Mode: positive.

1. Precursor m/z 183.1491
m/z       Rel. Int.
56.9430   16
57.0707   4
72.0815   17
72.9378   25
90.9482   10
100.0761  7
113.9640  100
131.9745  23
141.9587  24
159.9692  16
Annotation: Reads as inorganic or metal-containing ion. Retention 0.7 min.

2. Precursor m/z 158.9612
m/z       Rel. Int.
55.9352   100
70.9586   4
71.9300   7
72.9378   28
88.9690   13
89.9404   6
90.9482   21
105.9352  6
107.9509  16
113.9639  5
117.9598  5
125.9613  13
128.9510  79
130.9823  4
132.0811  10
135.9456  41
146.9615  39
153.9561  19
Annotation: Reads as inorganic or metal-containing ion. Retention 0.7 min.

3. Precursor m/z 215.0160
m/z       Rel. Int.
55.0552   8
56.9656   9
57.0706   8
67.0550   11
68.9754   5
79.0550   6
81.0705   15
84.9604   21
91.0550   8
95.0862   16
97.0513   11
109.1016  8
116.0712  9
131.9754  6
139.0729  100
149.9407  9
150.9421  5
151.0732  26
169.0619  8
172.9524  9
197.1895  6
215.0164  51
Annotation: Ion formula probably C6H8NaO7+. Another ion of the same compound would help confirm this. Some main peaks are unassigned, so the spectrum may be mixed. Retention 0.7 min.

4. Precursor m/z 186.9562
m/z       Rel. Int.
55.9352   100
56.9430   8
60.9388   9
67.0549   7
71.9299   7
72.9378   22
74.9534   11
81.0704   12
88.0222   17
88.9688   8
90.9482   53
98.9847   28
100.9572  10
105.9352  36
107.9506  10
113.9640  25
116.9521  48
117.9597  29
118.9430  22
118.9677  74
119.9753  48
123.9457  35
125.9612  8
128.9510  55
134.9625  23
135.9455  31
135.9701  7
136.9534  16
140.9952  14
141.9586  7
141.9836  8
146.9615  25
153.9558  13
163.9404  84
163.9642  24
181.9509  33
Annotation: Reads as inorganic or metal-containing ion. Retention 0.7 min.

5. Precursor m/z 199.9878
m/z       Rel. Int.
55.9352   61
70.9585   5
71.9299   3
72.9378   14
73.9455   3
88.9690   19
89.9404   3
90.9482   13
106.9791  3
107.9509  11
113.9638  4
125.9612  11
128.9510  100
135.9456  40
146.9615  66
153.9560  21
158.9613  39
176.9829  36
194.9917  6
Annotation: Reads as inorganic or metal-containing ion. Retention 0.8 min.

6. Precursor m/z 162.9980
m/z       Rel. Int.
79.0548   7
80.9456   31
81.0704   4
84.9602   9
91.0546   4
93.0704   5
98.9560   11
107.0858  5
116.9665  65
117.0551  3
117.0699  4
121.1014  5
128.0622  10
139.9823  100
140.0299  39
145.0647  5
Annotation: Reads as inorganic or metal-containing ion. This scan alone may not settle the call. Retention 0.8 min.

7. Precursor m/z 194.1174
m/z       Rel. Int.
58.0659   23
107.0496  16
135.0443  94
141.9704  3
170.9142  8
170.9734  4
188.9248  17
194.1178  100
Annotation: C11H16NO2+; most likely C11H16NO2 as [M]+. No structure assigned. Retention 0.8 min.
Annotated peaks: 58.0659 C3H8N+ | 107.0496 C7H7O+ | 135.0443 C8H7O2+ | 194.1178 precursor
Structure candidates for C11H16NO2 [M]+, most likely first: (4-carboxyphenyl)methyl-trimethylazanium, C[N+](C)(C)Cc1ccc(C(=O)O)cc1 0.57 | (3-carboxyphenyl)methyl-trimethylazanium, C[N+](C)(C)Cc1cccc(C(=O)O)c1 0.06 | something else 0.37

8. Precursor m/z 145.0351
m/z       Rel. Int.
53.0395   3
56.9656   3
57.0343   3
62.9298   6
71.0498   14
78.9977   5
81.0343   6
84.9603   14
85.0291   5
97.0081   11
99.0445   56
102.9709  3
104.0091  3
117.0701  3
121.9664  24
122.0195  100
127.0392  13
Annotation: Formula: undetermined. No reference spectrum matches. Retention 0.8 min.

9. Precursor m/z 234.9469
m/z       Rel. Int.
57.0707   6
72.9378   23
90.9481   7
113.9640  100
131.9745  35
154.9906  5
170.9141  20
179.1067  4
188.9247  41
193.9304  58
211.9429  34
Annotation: Reads as inorganic or metal-containing ion. Retention 0.8 min.

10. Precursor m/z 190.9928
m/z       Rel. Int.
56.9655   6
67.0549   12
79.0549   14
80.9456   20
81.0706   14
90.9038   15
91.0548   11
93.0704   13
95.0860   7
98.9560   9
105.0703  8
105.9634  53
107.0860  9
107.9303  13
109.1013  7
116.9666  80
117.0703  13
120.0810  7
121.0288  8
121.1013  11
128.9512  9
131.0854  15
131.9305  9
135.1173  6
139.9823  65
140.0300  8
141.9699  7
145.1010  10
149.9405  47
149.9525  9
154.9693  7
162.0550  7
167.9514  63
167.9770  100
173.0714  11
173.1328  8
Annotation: Reads as inorganic or metal-containing ion. Retention 0.8 min.

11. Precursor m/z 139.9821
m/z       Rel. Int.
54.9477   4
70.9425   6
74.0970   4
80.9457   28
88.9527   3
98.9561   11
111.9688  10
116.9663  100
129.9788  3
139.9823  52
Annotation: Reads as inorganic or metal-containing ion. Retention 0.8 min.

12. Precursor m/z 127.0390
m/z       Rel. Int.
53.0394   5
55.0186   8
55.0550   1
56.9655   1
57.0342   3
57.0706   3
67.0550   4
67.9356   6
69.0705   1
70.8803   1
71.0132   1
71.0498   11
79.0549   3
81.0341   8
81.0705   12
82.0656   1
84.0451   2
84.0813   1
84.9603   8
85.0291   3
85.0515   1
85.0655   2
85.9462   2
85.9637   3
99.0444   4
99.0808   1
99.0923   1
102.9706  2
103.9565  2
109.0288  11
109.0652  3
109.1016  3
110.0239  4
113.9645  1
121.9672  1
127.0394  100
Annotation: Composition C6H7O3+; not identified further. Retention 0.8 min.

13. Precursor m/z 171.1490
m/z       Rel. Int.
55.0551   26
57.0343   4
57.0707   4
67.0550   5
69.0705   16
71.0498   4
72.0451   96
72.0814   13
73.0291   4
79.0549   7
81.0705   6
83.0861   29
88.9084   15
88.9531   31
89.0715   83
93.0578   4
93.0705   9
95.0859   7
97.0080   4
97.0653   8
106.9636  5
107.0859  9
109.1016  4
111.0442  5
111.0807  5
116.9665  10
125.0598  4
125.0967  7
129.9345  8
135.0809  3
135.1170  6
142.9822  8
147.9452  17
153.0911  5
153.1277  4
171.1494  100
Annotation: C9H19N2O+; most likely C9H18N2O as [M+H]+. No structure assigned. Retention 0.8 min.
Annotated peaks: 55.0551 C4H7+ | 57.0343 C3H5O+ | 57.0707 C4H9+ | 67.0550 C5H7+ | 69.0705 C5H9+ | 71.0498 C4H7O+ | 72.0451 C3H6NO+ | 72.0814 C4H10N+ | 79.0549 C6H7+ | 81.0705 C6H9+ | 83.0861 C6H11+ | 89.0715 C3H9N2O+ | 93.0705 C7H9+ | 95.0859 C7H11+ | 97.0653 C6H9O+ | 107.0859 C8H11+ | 109.1016 C8H13+ | 111.0807 C7H11O+ | 125.0967 C8H13O+ | 171.1494 precursor
Structure candidates for C9H18N2O [M+H]+, most likely first: 3-Cyclohexyl-1,1-dimethylurea, CN(C)C(=O)NC1CCCCC1 0.38 | something else 0.62

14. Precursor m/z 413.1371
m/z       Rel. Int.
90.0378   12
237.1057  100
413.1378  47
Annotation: C18H25N2O7S+; most likely C18H24N2O7S as [M+H]+. No structure assigned. Retention 0.8 min.
Annotated peaks: 90.0378 C3H8NS+ | 237.1057 C12H17N2OS+ | 413.1378 precursor
Structure candidates for C18H24N2O7S [M+H]+, most likely first: Cc1cc(OC2OC(C(=O)O)C(O)C(O)C2O)cc(C)c1NC1=NCCCS1 0.28 | Cc1ccc(OC2OC(C(=O)O)C(O)C(O)C2O)c(C)c1NC1=NCCCS1 0.26 | something else 0.46

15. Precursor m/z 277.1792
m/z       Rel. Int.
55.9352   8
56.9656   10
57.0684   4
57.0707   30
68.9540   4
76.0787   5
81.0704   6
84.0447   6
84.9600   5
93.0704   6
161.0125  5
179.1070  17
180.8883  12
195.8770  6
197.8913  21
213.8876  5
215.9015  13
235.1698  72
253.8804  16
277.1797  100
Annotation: Ion formula probably C17H25O3+. Retention 0.9 min.
Annotated peaks: 57.0707 C4H9+ | 81.0704 C6H9+ | 93.0704 C7H9+ | 179.1070 C11H15O2+ | 235.1698 C15H23O2+ | 277.1797 precursor
Structure candidates for C17H24O3 [M+H]+, most likely first: (2,6-ditert-butyl-4-formylphenyl) acetate, CC(=O)Oc1c(C(C)(C)C)cc(C=O)cc1C(C)(C)C 0.46 | something else 0.54

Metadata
Organism or sample type: Mus musculus
Acquired on: Q Exactive Plus
Study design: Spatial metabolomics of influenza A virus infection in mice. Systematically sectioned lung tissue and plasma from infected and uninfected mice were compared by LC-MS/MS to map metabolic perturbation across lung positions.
Latitude and longitude as deposited: 35.19 N, 97.44 W
Material: plasma
Treatment: uninfected control
Method: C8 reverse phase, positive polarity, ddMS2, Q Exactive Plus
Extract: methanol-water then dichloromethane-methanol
Health: healthy
Study: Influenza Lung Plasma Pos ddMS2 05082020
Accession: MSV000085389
